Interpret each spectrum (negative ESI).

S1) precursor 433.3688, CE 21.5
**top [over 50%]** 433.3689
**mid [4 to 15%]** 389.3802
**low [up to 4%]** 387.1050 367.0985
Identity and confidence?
Ion formula C28H49O3-; adduct and structure open. Observed at 15.5 min.

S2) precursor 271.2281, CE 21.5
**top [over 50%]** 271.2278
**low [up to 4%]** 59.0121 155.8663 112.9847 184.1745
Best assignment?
Tentative composition C16H31O3-. Observed at 15.5 min.

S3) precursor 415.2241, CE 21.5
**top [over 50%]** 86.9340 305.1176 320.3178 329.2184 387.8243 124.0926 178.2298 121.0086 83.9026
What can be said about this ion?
Tentative composition C23H31N2O5-. Another ion of the same compound would help confirm this. Much of the strong signal is not assigned to this ion. Observed at 15.5 min.

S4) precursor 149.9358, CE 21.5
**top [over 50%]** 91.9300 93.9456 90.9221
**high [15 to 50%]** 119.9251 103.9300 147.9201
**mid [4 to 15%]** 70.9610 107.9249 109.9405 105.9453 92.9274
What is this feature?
Likely inorganic or metal-containing ion. Observed at 15.5 min.

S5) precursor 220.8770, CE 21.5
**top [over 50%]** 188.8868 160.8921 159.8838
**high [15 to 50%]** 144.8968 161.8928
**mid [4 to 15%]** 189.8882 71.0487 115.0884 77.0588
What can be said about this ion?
Likely inorganic or metal-containing ion. Observed at 15.5 min.

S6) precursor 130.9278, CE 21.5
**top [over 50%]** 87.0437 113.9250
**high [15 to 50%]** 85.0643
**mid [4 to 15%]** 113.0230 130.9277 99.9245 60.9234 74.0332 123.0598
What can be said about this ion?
Likely inorganic or metal-containing ion. The spectrum may be mixed. Observed at 15.6 min.

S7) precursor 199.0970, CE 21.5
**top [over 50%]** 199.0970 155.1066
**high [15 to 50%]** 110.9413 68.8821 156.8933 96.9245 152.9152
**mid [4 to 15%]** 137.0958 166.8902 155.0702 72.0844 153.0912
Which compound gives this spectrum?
Losses from the precursor: CO2 to 155.1066, CH2O2 to 153.0912. Observed at 15.6 min.

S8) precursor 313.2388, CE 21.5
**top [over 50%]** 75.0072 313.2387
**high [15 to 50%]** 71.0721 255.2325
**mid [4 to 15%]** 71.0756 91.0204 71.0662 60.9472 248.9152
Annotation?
C18H33O4-; most likely C18H34O4 as [M-H]-. No structure assigned. Much of the strong signal is not assigned to this ion. Observed at 15.6 min.

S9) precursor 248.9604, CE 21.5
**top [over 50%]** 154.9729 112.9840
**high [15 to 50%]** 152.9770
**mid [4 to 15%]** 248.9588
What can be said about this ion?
Likely inorganic or metal-containing ion. Observed at 15.6 min.

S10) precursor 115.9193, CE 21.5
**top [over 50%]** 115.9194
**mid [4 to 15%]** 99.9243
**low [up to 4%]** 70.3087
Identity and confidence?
Likely inorganic or metal-containing ion. This scan alone may not settle the call. Observed at 15.7 min.

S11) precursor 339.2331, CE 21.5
**top [over 50%]** 339.2330 [C23H31O2- precursor]
**low [up to 4%]** 163.1119 [C11H15O-] 248.8247 75.0070
Best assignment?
[M-H]- of C23H32O2; a weak lead is 2,2`-Methylenebis(6-tert-butyl-p-cresol), Cc1cc(Cc2cc(C)cc(C(C)(C)C)c2O)c(O)c(C(C)(C)C)c1 or something close to it. Class: Benzene and substituted derivatives. Observed at 15.7 min.
Structure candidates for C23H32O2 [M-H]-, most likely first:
0.40 2,2`-Methylenebis(6-tert-butyl-p-cresol), Cc1cc(Cc2cc(C)cc(C(C)(C)C)c2O)c(O)c(C(C)(C)C)c1
0.60 other

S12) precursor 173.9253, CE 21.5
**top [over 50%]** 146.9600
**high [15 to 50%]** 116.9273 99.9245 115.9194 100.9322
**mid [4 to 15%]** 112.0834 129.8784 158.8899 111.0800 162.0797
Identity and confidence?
Likely inorganic or metal-containing ion. Observed at 15.7 min.

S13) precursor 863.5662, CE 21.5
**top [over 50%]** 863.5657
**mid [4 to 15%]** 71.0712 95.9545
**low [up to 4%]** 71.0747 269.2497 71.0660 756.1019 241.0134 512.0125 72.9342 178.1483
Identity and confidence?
Tentative composition C45H84O13P-. Observed at 15.7 min.

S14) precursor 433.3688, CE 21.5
**top [over 50%]** 433.3689 [C28H49O3- precursor]
**mid [4 to 15%]** 389.3793 [C27H49O- (CO2 lost)]
**low [up to 4%]** 70.7844 391.3606
Annotation?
C28H49O3-; most likely C28H50O3 as [M-H]-. No structure assigned. Class: Pyrans. Observed at 15.7 min.
Structure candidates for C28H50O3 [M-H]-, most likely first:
0.49 4-hydroxy-6-tricosylpyran-2-one, CCCCCCCCCCCCCCCCCCCCCCCc1cc(O)cc(=O)o1
0.51 other

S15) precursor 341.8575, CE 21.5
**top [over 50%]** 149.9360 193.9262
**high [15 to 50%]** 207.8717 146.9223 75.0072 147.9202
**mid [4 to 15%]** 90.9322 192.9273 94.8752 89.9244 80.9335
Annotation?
Likely inorganic or metal-containing ion. Observed at 15.7 min.

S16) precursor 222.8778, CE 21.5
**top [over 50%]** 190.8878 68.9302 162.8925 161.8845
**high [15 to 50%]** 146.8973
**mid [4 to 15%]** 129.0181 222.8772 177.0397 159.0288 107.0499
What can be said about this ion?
Likely inorganic or metal-containing ion. Observed at 15.7 min.

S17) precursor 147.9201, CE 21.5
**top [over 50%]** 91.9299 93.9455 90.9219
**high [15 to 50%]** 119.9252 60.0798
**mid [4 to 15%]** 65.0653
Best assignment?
Likely inorganic or metal-containing ion. Observed at 15.7 min.

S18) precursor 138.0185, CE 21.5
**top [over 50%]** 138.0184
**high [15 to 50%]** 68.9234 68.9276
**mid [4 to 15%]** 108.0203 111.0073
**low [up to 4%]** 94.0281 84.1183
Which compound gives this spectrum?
Losses from the precursor: HCN to 111.0073. Observed at 15.8 min.

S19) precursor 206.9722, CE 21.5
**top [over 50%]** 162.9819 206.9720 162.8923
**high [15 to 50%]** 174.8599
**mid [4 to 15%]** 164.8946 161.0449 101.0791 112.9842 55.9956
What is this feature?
Likely inorganic or metal-containing ion. The spectrum may be mixed. Observed at 15.8 min.

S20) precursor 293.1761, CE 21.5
**top [over 50%]** 236.1052 [C13H16O4-•] 221.1544 [C14H21O2- (C3H4O2 lost)]
**high [15 to 50%]** 293.1762 [C17H25O4- precursor]
**mid [4 to 15%]** 70.0800 260.8775 70.0757 220.1455 71.0122
Identity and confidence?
C17H25O4-; most likely C17H26O4 as [M-H]-. No structure assigned. This scan alone may not settle the call. Observed at 15.8 min.

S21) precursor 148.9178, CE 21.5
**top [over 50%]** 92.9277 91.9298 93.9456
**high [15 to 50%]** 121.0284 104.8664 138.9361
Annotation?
Likely inorganic or metal-containing ion. This scan alone may not settle the call. Observed at 15.8 min.

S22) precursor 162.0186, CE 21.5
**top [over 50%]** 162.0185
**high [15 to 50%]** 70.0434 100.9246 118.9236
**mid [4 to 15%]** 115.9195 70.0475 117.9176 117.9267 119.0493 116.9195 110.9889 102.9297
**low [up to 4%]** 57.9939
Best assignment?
Likely inorganic or metal-containing ion. The spectrum may be mixed. Observed at 15.8 min.

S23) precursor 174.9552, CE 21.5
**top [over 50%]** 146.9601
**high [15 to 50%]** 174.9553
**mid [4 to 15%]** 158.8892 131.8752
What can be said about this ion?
Likely inorganic or metal-containing ion. Observed at 15.8 min.

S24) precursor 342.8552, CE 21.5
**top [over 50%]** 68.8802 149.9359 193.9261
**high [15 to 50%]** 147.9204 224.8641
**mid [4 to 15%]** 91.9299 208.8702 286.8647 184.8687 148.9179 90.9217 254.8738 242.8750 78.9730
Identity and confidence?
Likely inorganic or metal-containing ion. Observed at 15.8 min.

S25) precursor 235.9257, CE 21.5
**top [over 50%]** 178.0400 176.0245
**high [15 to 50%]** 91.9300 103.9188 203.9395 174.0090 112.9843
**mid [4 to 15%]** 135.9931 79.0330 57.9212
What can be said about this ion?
Likely inorganic or metal-containing ion. This scan alone may not settle the call. The spectrum may be mixed. Observed at 15.8 min.

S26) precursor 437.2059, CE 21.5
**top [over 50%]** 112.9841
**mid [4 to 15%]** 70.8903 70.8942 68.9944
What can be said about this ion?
Tentative composition C23H30N2NaO5-. Another ion of the same compound would help confirm this. Observed at 15.9 min.

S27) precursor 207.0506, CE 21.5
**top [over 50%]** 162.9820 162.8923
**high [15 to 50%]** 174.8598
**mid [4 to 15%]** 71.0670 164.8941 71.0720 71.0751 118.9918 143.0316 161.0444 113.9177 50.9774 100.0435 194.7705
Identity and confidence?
Likely inorganic or metal-containing ion. The spectrum may be mixed. Observed at 15.9 min.

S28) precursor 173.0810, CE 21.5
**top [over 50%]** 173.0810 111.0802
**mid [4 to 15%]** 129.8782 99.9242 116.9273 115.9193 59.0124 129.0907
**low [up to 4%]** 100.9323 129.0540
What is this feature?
Likely inorganic or metal-containing ion. This scan alone may not settle the call. Observed at 15.9 min.

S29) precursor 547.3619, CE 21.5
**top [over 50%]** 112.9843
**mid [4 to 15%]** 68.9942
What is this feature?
Ion formula C30H50F3O5-; adduct and structure open. Another ion of the same compound would help confirm this. Observed at 15.9 min.

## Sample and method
Source: Solanum lycopersicum
Mass spectrometer: Thermo Q Exactive Plus Orbitrap
Treatment: control (no waterlogging)
Strain: Moneymaker
Method: C30 reversed phase, negative mode
Material: roots
Extract: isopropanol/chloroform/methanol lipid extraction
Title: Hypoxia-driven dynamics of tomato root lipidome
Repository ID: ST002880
